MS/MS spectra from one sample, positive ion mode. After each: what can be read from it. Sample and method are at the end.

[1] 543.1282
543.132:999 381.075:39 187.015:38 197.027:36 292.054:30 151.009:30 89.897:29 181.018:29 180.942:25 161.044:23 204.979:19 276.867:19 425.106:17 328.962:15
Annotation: Tentative composition C21H28NaO15+. This scan alone may not settle the call. Retention 1.2 min.

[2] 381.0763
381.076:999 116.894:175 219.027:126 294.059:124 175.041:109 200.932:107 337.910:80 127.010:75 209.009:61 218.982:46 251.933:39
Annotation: Tentative composition C15H18NaO10+. This scan alone may not settle the call. Retention 1.2 min.

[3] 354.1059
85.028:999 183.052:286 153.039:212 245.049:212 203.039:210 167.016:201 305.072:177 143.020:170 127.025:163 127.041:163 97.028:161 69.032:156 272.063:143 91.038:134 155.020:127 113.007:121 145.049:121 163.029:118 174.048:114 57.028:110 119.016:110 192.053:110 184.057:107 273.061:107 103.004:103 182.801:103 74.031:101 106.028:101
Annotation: Precursor loses C6H10O5 to 192.053. Fragments with one fitting formula: 91.038 C3H7O3+. No formula scored well. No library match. Retention 1.2 min.

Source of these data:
Organism or sample type: Nepenthes x ventrata
MS platform: Bruker Daltonics maXis series
Preparation in this study: Tissue powder extracted with MeOH:ammonium acetate buffer (polar) or MTBE:MeOH:water (lipid); UPLC-ESI-qTOF (Bruker maXis), positive mode, data-dependent MS/MS; polar extracts injected concentrated and 1:10 diluted.
Study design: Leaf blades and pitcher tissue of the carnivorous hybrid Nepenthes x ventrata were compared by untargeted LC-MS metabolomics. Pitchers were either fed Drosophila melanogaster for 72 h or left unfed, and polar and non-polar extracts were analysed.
Extract: polar (methanol buffer)
Material: leaf blade
Method: diluted 1:10 injection, positive mode
Treatment: fed Drosophila melanogaster
Time: 72 h
Project: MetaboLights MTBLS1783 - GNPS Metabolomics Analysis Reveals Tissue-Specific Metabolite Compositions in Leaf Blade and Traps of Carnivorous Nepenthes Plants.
